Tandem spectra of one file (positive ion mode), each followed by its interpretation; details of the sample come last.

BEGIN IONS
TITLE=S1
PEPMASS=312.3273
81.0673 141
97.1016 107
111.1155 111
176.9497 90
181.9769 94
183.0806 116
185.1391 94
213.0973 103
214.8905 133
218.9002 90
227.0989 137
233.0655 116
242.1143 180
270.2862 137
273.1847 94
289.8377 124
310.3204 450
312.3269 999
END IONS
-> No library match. No formula scored well. Low-mass fragments fit 111.1155 C8H15+, 97.1016 C7H13+. Eluted at 12.4 min.

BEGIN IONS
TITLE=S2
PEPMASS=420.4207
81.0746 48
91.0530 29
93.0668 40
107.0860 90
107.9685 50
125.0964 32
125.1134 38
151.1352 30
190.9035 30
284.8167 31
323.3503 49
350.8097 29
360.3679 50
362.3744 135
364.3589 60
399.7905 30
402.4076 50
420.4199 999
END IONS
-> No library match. Ranked ion formulas (unconfirmed): C28H54NO+ 0.83. If right, neutral C28H53NO, [M+H]+. Under C28H54NO+: fragment formulas: 402.4076 C28H52N+, 364.3589 C24H46NO+, 362.3744 C25H48N+, 125.0964 C8H13O+, 107.0860 C8H11+, 91.0530 C7H7+. Neutral losses: H2O to 402.4076, C4H8 to 364.3589. Eluted at 12.9 min.

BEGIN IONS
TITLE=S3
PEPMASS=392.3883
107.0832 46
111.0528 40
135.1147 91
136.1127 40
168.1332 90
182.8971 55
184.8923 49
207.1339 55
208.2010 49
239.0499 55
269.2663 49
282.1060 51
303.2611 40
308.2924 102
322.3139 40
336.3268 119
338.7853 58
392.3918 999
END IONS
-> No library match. No formula scored well. Neutral losses: C4H8 to 336.3268. Low-mass fragments fit 136.1127 C9H14N+. Eluted at 11.9 min.

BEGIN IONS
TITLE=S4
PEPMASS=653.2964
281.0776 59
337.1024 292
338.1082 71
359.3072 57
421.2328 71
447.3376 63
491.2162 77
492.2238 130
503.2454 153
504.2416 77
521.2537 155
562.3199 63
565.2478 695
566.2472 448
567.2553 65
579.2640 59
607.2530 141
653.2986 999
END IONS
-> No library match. Ranked ion formulas (unconfirmed): C29H50O14P+ 0.15. Neutral losses: C2H6O to 607.2530, C5H8O4 to 521.2537. Eluted at 10.4 min.

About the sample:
Sample origin: Citrus sinensis
MS platform: maXis 4G
Preparation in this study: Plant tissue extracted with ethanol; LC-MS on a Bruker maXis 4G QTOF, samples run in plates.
Health: Survivor
Genotype: rootstock: Swingle
Hlb disease rating: 1
Strain: Hamlin
Material: Leaf
Study: UCR citrus Valencia Citron 2D leaf mapping
